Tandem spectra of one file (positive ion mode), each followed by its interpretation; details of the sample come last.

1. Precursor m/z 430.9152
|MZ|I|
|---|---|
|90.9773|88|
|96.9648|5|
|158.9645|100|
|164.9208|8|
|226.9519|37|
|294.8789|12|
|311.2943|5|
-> Probably not a sample metabolite as such: salt cluster ion, C6H6O12Na7+. Confidence 0.84. Retention 433 s. Energy setting: 27.5.

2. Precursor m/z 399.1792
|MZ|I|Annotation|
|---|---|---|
|53.0622|10||
|55.0551|24|C4H7+|
|55.9667|9||
|57.0708|86|C4H9+|
|69.0707|16|C5H9+|
|71.0863|27|C5H11+|
|74.9750|10||
|80.9487|55||
|81.0707|13|C6H9+|
|83.0863|27|C6H11+|
|85.1019|21|C6H13+|
|86.0383|10||
|90.9774|28||
|96.9621|23||
|96.9653|22||
|101.0602|21|C5H9O2+|
|101.0968|51|C6H13O+|
|109.1018|13|C8H13+|
|111.0443|11|C6H7O2+|
|123.1174|18|C9H15+|
|129.0550|35|C6H9O3+|
|135.0033|18||
|137.1334|10|C10H17+|
|161.0960|15|C11H13O+|
|164.9211|31||
|173.1482|11||
|175.0157|14|C8H8KO2+|
|179.1073|22|C11H15O2+|
|199.0735|41|C8H16KO3+|
|272.7639|11||
|287.1641|17|C18H23O3+|
|296.2954|100||
|325.2172|15||
|343.2270|28||
|399.1775|17|C18H32KO7+ precursor|
-> Ion formula C18H32KO7+; adduct and structure open. Likely class: Carboxylic acids and derivatives. Another ion of the same compound would help confirm this. Confidence 0.97. Retention 434 s. Energy setting: 27.5.

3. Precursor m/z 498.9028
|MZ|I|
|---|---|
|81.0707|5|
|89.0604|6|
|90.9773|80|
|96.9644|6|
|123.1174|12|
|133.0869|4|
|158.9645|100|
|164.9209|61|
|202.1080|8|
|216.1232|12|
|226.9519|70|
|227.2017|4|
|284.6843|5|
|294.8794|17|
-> Likely inorganic or metal-containing ion. Confidence 0.80. Retention 434 s. Energy setting: 27.5.

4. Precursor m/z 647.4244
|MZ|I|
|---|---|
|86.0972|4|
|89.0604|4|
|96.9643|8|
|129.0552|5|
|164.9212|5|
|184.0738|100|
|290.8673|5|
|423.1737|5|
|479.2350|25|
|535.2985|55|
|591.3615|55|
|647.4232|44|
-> Precursor loses C4H8 to 591.3615. Fragments with one fitting formula: 129.0552 C6H9O3+. Retention 434 s. Energy setting: 27.5.

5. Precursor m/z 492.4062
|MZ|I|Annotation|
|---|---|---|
|57.0708|48|C4H9+|
|71.0864|92|C5H11+|
|85.1019|100|C6H13+|
|89.0604|4||
|90.9774|11||
|96.9623|7||
|96.9656|6||
|99.1175|9|C7H15+|
|133.0864|7||
|135.0034|4||
|149.0237|45|C8H5O3+|
|164.9210|5||
|167.0344|7|C8H7O4+|
|180.0788|5||
|191.0709|8|C11H11O3+|
|209.0816|10|C11H13O4+|
|220.9351|25||
|270.2434|11|C16H32NO2+|
|288.9229|22||
|357.1486|6||
|492.4053|6|C30H54NO4+ precursor|
-> Ion C30H54NO4+, likely [M+NH4]+ of C30H50O4; structure open. Likely class: Benzene and substituted derivatives. Confidence 0.71. Retention 435 s. Energy setting: 27.5.

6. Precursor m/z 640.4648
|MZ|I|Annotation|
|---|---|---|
|57.0707|8|C4H9+|
|65.9582|12||
|65.9603|9||
|69.0708|9|C5H9+|
|81.0707|7|C6H9+|
|83.0864|14|C6H11+|
|84.0816|13||
|89.0605|61|C4H9O2+|
|93.0706|5|C7H9+|
|95.0862|8|C7H11+|
|107.0861|18|C8H11+|
|109.1017|9|C8H13+|
|121.1017|21|C9H13+|
|123.1172|20|C9H15+|
|133.0863|67|C6H13O3+|
|135.1172|100|C10H15+|
|149.1176|10|C7H17O3+|
|149.1330|12|C11H17+|
|151.0970|6|C6H15O4+|
|159.0657|8|C7H11O4+|
|164.9210|6||
|177.1128|17|C8H17O4+|
|191.1799|15|C14H23+|
|195.1236|9|C8H19O5+|
|202.1077|11|C9H16NO4+|
|216.1236|32|C10H18NO4+|
|232.9082|16||
|239.1496|11|C10H23O6+|
|283.1762|7|C12H27O7+|
|284.6839|8||
|285.1816|4||
|298.2010|6||
|300.8959|22||
|368.8849|5||
|391.7441|6||
|533.3346|5||
-> Best ion formula, uncertain: C32H66NO11+. The call may need more than this one scan. Confidence 0.79. Retention 436 s. Energy setting: 27.5.

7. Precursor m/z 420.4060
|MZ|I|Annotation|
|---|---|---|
|57.0708|39|C4H9+|
|60.0817|19||
|69.0708|11|C5H9+|
|71.0864|53|C5H11+|
|72.0898|6||
|80.9486|76||
|81.0707|6|C6H9+|
|83.0862|10|C6H11+|
|85.1019|33|C6H13+|
|89.0604|100||
|90.9774|65||
|95.0863|13|C7H11+|
|96.9630|10||
|97.0656|5|C6H9O+|
|107.0709|22|C4H11O3+|
|107.0860|10|C8H11+|
|109.1017|7|C8H13+|
|121.1018|13|C9H13+|
|125.0967|5|C8H13O+|
|133.0864|40||
|135.1172|52|C10H15+|
|149.0238|16||
|149.1178|19|C7H17O3+|
|149.1330|11|C11H17+|
|150.0273|7||
|151.0968|47|C6H15O4+|
|153.1279|10|C10H17O+|
|158.9644|46||
|164.9207|20||
|171.1383|15|C10H19O2+|
|191.1800|12|C14H23+|
|195.1234|34||
|209.1911|5|C14H25O+|
|216.9232|36||
|226.9523|24||
|294.8791|13||
-> Tentatively 2-[2-(2-octadecoxyethoxy)ethoxy]ethanol, CCCCCCCCCCCCCCCCCCOCCOCCOCCO or a related isomer (C24H50O4, [M+NH4]+). Confidence 0.54. The spectrum may be mixed. Retention 437 s. Energy setting: 27.5.
Possible structures for C24H50O4 [M+NH4]+ (probability): 2-[2-(2-octadecoxyethoxy)ethoxy]ethanol, CCCCCCCCCCCCCCCCCCOCCOCCOCCO (0.54); other (0.46)

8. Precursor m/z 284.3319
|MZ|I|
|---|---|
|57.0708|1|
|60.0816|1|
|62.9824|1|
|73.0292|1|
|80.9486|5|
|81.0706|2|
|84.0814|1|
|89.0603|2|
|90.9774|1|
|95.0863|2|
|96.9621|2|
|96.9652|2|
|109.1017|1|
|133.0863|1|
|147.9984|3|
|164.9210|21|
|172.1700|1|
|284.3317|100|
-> Best ion formula, uncertain: C19H42N+. The call may need more than this one scan. The spectrum may be mixed. Retention 437 s. Energy setting: 27.5.

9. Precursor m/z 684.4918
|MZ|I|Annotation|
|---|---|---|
|57.0707|11|C4H9+|
|69.0707|8|C5H9+|
|71.0863|6|C5H11+|
|83.0863|13|C6H11+|
|89.0604|67|C4H9O2+|
|93.0706|10|C7H9+|
|95.0863|11|C7H11+|
|96.9639|15||
|107.0708|5|C4H11O3+|
|107.0862|18|C8H11+|
|109.1018|9|C8H13+|
|119.0859|6|C9H11+|
|121.1017|27|C9H13+|
|123.1172|9|C9H15+|
|133.0863|64|C6H13O3+|
|135.1172|100|C10H15+|
|149.1177|13|C7H17O3+|
|149.1329|11|C11H17+|
|151.0971|5|C6H15O4+|
|177.1125|15|C8H17O4+|
|191.1798|19|C14H23+|
|195.1232|5|C8H19O5+|
|216.9231|4||
|218.9205|5||
|226.9521|8||
|239.1497|7|C10H23O6+|
|283.1758|8|C12H27O7+|
|368.3530|22|C23H46NO2+|
|411.3464|4||
-> Best ion formula, uncertain: C34H70NO12+. Confidence 0.70. Retention 441 s. Energy setting: 27.5.

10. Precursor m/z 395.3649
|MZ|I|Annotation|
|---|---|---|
|69.0706|3|C5H9+|
|83.0862|3|C6H11+|
|89.0604|12||
|95.0861|3|C7H11+|
|96.9648|8||
|97.1018|3|C7H13+|
|133.0863|8||
|135.1172|6|C10H15+|
|149.1178|3||
|164.9211|4||
|180.1752|4|C12H22N+|
|197.2017|45|C12H25N2+|
|377.3535|67|C24H45N2O+ loss of H2O|
|395.3640|100|C24H47N2O2+ precursor|
-> Best ion formula, uncertain: C24H47N2O2+. Confidence 0.78. Retention 442 s. Energy setting: 27.5.
Possible structures for C24H46N2O2 [M+H]+ (probability): 1,14-diazacyclohexacosane-2,15-dione, O=C1CCCCCCCCCCCNC(=O)CCCCCCCCCCCN1 (0.35); other (0.65)

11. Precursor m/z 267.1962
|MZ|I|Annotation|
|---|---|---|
|57.0707|10|C4H9+|
|59.0500|7|C3H7O+|
|69.0707|8|C5H9+|
|71.0863|7|C5H11+|
|80.9486|6||
|81.0706|14|C6H9+|
|83.0862|7|C6H11+|
|85.0655|7|C5H9O+|
|89.0604|8||
|95.0862|21|C7H11+|
|98.9848|100||
|107.0861|9|C8H11+|
|109.1018|14|C8H13+|
|119.0861|8|C9H11+|
|121.1017|12|C9H13+|
|123.0807|7|C8H11O+|
|123.1172|6|C9H15+|
|133.1017|11|C10H13+|
|137.0600|7|C8H9O2+|
|137.0965|6|C9H13O+|
|139.1120|6|C9H15O+|
|147.1172|11|C11H15+|
|149.1326|6|C11H17+|
|151.1121|6|C10H15O+|
|159.0421|35||
|161.1328|13|C12H17+|
|163.1485|14|C12H19+|
|173.1328|8|C13H17+ loss of C3H10O3|
|189.1643|15|C14H21+ loss of C2H6O3|
|203.1799|10|C15H23+ loss of CH2O2 + H2O|
|207.1748|7|C14H23O+ loss of C2H4O2|
|213.1643|13|C16H21+ loss of 3 H2O|
|221.1907|11|C15H25O+ loss of CH2O2|
|231.1747|20|C16H23O+ loss of 2 H2O|
|249.1855|30|C16H25O2+ loss of H2O|
|267.1960|14|C16H27O3+ precursor|
-> Ion formula C16H27O3+; adduct and structure open. Confidence 0.96. Retention 442 s. Energy setting: 27.5.

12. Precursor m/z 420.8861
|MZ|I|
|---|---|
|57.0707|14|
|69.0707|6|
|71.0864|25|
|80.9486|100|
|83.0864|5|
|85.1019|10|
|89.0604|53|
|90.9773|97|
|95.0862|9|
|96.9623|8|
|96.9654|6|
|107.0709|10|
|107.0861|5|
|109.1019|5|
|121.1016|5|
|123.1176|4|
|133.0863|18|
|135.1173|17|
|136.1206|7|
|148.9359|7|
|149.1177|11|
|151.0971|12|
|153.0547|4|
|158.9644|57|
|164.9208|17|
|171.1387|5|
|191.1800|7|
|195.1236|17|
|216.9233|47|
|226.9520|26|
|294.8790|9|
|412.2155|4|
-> Probably not a sample metabolite as such: salt cluster ion, C5H5O10ClNa7+. Confidence 0.77. The spectrum may be mixed. Retention 445 s. Energy setting: 27.5.

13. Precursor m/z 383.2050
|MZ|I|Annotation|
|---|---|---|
|164.9211|1||
|207.0627|1|C9H12NaO4+|
|253.0688|1|C10H14NaO6+|
|267.1208|7|C12H20NaO5+|
|271.0786|1|C10H16NaO7+|
|281.1364|4|C13H22NaO5+|
|327.1419|18|C14H24NaO7+ loss of C4H8|
|383.2048|100|C18H32NaO7+ precursor|
-> [M+Na]+ of C18H32O7, probably Tributyl citrate, CCCCOC(=O)CC(O)(CC(=O)OCCCC)C(=O)OCCCC. Likely class: Carboxylic acids and derivatives. Confidence 0.89. Retention 446 s. Energy setting: 27.5.
Possible structures for C18H32O7 [M+Na]+ (probability): Tributyl citrate, CCCCOC(=O)CC(O)(CC(=O)OCCCC)C(=O)OCCCC (0.89); tris(2-methylpropyl) 2-hydroxypropane-1,2,3-tricarboxylate, CC(C)COC(=O)CC(O)(CC(=O)OCC(C)C)C(=O)OCC(C)C (0.06); other (0.05)

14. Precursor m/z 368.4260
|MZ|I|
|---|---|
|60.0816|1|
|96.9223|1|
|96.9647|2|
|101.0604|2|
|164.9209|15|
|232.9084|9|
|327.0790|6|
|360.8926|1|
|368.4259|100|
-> Best ion formula, uncertain: C25H54N+. Retention 446 s. Energy setting: 27.5.

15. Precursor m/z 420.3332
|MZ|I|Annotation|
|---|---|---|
|57.0708|38|C4H9+|
|60.0817|26||
|62.9827|7||
|71.0864|56|C5H11+|
|72.0897|8||
|80.9486|100||
|81.0706|12|C6H9+|
|83.0862|16|C6H11+|
|85.1019|29|C6H13+|
|89.0604|79||
|90.9773|88||
|95.0862|39|C7H11+|
|96.9642|30||
|107.0708|13|C4H11O3+|
|107.0860|12|C8H11+|
|107.9672|10||
|109.1017|16|C8H13+|
|121.1016|21|C9H13+|
|123.1173|9|C9H15+|
|133.0863|34||
|135.1172|92|C10H15+|
|149.0237|19||
|149.1177|12|C7H17O3+|
|151.0971|33|C6H15O4+|
|153.1277|19|C10H17O+|
|158.9645|60||
|164.9208|30||
|171.1382|30|C10H19O2+|
|191.1800|18|C14H23+|
|195.1231|58|C8H19O5+|
|202.1073|9|C9H16NO4+|
|216.1230|8|C10H18NO4+|
|216.9233|46||
|226.9515|33||
|249.8991|12||
|294.8789|16||
-> Best ion formula, uncertain: C22H46NO6+. Confidence 0.62. Retention 448 s. Energy setting: 27.5.

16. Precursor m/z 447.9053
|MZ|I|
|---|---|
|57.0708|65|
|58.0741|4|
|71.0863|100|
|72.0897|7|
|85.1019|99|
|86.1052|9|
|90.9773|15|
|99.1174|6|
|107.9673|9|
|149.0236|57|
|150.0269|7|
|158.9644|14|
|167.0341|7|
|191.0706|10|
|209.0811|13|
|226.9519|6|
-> Fragments with one fitting formula: 99.1174 C7H15+, 85.1019 C6H13+. The spectrum may be mixed. Retention 448 s. Energy setting: 27.5.

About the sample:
Species: Homo sapiens
Acquired on: Thermo Q Exactive Orbitrap
Study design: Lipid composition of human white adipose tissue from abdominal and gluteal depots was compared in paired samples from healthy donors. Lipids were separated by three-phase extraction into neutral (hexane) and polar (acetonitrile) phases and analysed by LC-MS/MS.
Sample: material: adipose tissue; extract: acetonitrile phase (polar lipids); clinical group: healthy; extraction phase: ACN; sample source: Gluteal WAT
Title: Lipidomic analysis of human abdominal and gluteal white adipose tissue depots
